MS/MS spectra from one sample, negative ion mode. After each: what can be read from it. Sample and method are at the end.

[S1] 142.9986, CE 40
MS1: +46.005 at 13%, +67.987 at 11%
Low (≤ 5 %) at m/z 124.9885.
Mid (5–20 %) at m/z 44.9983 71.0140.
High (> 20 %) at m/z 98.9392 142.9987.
Ion C5H3O5-, likely [M-H]- of C5H4O5; structure open. Much of the strong signal is not assigned to this ion. Observed at 1.4 min.

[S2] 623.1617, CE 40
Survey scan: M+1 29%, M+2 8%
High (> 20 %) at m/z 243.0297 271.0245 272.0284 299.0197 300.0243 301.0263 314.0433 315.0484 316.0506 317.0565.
The ion is C28H31O16-. Observed at 1.4 min.

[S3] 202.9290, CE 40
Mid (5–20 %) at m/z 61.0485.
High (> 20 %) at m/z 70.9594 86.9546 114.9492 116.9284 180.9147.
Likely inorganic or metal-containing ion. (p = 0.65). Observed at 1.4 min.

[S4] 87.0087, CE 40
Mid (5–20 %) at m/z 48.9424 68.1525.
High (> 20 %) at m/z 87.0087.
The ion is C3H3O3-. A better scan would help confirm this. Observed at 1.5 min.

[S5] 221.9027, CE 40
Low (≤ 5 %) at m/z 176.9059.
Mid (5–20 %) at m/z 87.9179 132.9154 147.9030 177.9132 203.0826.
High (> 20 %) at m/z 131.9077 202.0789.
Mass differences fit CO2 to 177.9132, C2H2O3 to 147.9030. Formula: undetermined. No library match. Observed at 1.5 min.

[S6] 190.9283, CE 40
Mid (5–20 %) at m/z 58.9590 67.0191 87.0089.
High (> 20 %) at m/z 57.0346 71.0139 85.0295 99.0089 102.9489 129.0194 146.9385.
Likely inorganic or metal-containing ion. A better scan would help confirm this. (p = 0.78) The spectrum may be mixed. Observed at 1.5 min.

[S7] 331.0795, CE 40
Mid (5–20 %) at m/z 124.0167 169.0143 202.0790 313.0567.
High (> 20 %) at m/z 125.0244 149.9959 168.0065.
Small ions: 125.0244 C6H5O3-. Candidate ion formulas, none certain: C10H20O10P-, score 0.28; C11H20ClO9-, score 0.14. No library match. The spectrum may be mixed. Observed at 1.6 min.

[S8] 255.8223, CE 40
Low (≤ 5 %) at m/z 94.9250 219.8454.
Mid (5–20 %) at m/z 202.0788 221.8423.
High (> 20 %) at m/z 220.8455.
Likely inorganic or metal-containing ion. (p = 0.65). Observed at 1.6 min.

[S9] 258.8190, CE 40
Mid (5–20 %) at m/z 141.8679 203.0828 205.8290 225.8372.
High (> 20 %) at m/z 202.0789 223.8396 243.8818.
Likely inorganic or metal-containing ion. (p = 0.65). Observed at 1.6 min.

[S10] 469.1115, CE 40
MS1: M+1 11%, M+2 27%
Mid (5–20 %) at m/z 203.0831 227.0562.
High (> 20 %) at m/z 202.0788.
[M+Cl]- of C18H26O12; a weak lead is COc1cc(OC2OC(COC3OCC(O)(CO)C3O)C(O)C(O)C2O)ccc1O or something close to it. A better scan would help confirm this. (p = 0.52). Observed at 1.7 min.
Annotated peaks: 227.0562 C10H11O6-
Structure candidates for C18H26O12 [M+Cl]-, most likely first: COc1cc(OC2OC(COC3OCC(O)(CO)C3O)C(O)C(O)C2O)ccc1O, p=0.12; COc1cc(OC2OC(COC3OCC(O)C(O)C3O)C(O)C(O)C2O)ccc1O, p=0.07; COc1cc(O)cc(OC2OC(COC3OCC(O)(CO)C3O)C(O)C(O)C2O)c1, p=0.03; none of these, p=0.78

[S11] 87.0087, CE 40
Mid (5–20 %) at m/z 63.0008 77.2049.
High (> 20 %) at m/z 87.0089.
Best ion formula, uncertain: C3H3O3-. May be an in-source fragment. Observed at 1.8 min.

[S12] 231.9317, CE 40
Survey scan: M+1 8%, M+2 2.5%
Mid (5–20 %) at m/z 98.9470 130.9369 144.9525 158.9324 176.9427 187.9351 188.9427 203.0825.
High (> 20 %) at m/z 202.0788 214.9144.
Likely inorganic or metal-containing ion. (p = 0.80). Observed at 1.8 min.

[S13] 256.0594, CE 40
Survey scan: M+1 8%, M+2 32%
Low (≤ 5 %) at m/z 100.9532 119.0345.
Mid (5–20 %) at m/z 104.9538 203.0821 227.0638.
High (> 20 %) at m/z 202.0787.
The ion is C8H15ClNO6-. This ion alone may not settle the call. Much of the strong signal is not assigned to this ion. Observed at 1.8 min.

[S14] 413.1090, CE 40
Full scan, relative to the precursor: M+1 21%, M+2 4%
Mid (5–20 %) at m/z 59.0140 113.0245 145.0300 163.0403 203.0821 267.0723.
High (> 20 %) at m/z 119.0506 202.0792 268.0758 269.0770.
Best ion formula, uncertain: C18H21O11-. (p = 0.82). Observed at 1.8 min.
Annotated peaks: 59.0140 C2H3O2-; 113.0245 C5H5O3-; 119.0506 C8H7O-; 145.0300 C9H5O2-; 163.0403 C9H7O3-; 267.0723 C9H15O9-

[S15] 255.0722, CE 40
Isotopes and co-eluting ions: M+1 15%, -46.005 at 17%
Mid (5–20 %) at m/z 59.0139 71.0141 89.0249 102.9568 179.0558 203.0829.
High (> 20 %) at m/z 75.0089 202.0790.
The ion is C8H15O9-. This ion alone may not settle the call. Much of the strong signal is not assigned to this ion. Observed at 1.8 min.

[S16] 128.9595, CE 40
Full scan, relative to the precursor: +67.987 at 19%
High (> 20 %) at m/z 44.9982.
Likely salt cluster ion: C2H2O4K-. (p = 0.97). Observed at 1.8 min.

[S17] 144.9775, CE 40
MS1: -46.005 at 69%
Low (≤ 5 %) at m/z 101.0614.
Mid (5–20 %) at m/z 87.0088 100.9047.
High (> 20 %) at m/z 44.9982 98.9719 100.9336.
Likely inorganic or metal-containing ion. (p = 0.80). Observed at 1.8 min.

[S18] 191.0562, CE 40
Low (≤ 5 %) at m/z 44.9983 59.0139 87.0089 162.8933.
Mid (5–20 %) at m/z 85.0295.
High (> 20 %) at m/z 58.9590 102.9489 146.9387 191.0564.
The ion is C7H11O6-. A better scan would help confirm this. Much of the strong signal is not assigned to this ion. The spectrum may be mixed. Observed at 1.8 min.

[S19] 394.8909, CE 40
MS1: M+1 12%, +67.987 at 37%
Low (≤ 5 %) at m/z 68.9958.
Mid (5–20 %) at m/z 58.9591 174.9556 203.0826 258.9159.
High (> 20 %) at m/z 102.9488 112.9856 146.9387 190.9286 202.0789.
Likely inorganic or metal-containing ion. (p = 0.80). Observed at 1.9 min.

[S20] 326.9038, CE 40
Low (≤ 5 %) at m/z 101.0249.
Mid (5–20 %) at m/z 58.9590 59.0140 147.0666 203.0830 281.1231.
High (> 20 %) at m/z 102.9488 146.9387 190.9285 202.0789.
Likely inorganic or metal-containing ion. (p = 0.80) The spectrum may be mixed. Observed at 1.9 min.

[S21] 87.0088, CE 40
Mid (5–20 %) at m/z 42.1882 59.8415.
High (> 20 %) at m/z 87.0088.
The ion is C3H3O3-. May be an in-source fragment. Observed at 1.9 min.

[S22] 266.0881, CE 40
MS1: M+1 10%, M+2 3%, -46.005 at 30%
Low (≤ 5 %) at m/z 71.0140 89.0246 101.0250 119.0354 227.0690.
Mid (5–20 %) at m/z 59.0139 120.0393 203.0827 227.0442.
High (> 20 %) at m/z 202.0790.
The ion is C9H16NO8-. Much of the strong signal is not assigned to this ion. Observed at 1.9 min.

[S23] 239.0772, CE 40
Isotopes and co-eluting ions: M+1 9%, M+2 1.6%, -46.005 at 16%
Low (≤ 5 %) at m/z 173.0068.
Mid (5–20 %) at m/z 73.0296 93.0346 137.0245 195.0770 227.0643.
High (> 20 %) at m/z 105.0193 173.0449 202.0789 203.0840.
The ion is C8H15O8-. Much of the strong signal is not assigned to this ion. Observed at 1.9 min.

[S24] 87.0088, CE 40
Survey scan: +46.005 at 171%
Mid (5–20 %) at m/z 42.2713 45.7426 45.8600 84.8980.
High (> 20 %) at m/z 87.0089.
The ion is C3H3O3-. May be an in-source fragment. Observed at 2.0 min.

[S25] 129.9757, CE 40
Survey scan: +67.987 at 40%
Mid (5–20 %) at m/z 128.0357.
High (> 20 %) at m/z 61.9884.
Likely salt cluster ion: CHNO5Na-. A better scan would help confirm this. (p = 0.95). Observed at 2.0 min.

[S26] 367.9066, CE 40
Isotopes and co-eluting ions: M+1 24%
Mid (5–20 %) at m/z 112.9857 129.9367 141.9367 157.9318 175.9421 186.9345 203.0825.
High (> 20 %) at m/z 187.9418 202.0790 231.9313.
Likely inorganic or metal-containing ion. (p = 0.80). Observed at 2.0 min.

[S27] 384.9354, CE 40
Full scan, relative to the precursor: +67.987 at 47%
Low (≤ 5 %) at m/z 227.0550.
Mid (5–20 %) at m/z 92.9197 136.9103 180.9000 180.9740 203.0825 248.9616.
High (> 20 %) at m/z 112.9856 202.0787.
Likely inorganic or metal-containing ion. (p = 0.80). Observed at 2.0 min.

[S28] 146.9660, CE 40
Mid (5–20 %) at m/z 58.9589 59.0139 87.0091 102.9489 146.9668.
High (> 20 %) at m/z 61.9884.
Formula: undetermined. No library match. The spectrum may be mixed. Observed at 2.0 min.

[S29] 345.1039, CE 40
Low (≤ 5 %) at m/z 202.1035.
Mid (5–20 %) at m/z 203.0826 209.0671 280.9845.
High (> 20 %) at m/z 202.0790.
Best ion formula, uncertain: C11H21O12-. This ion alone may not settle the call. Much of the strong signal is not assigned to this ion. Observed at 2.0 min.

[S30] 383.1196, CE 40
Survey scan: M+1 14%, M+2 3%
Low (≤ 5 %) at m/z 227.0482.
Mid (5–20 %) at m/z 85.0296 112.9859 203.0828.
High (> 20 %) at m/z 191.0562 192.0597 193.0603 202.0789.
The ion is C14H23O12-. Much of the strong signal is not assigned to this ion. Observed at 2.0 min.

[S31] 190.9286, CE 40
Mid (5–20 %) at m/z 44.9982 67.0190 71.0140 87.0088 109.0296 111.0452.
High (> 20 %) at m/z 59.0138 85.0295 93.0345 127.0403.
Likely inorganic or metal-containing ion. A better scan would help confirm this. (p = 0.78) The spectrum may be mixed. Observed at 2.1 min.

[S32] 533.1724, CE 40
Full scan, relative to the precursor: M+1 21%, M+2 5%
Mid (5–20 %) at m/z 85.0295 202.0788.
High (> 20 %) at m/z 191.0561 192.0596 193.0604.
Best ion formula, uncertain: C19H33O17-. (p = 0.82). Observed at 2.1 min.
Annotated peaks: 85.0295 C4H5O2-; 191.0561 C7H11O6-

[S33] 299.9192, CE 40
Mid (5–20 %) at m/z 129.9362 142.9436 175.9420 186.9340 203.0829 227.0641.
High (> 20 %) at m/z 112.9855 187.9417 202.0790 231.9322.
Likely inorganic or metal-containing ion. (p = 0.80). Observed at 2.1 min.

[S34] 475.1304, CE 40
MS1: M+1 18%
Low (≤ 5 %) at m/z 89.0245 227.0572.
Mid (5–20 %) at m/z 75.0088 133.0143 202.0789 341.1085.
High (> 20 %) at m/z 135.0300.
Candidate ion formulas, none certain: C16H27O16-, score 0.81; C29H19N2O5-, score 0.13. If C16H27O16-: main product ions: 341.1085 C12H21O11-, 135.0300 C4H7O5-, 133.0143 C4H5O5-, 89.0245 C3H5O3-, 75.0088 C2H3O3-. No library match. Observed at 2.1 min.

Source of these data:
Acquired on: Thermo Orbitrap Exploris 240
Run type: pooled QC
This injection: material: Plant; chromatography: HILIC; Acquity BEH (50 mm length × 2.1 mm i.d. 1.7 µm particle size); tissue factor: Pooled Sample
Dataset: Untargeted analysis of Gastrolobium bilobum
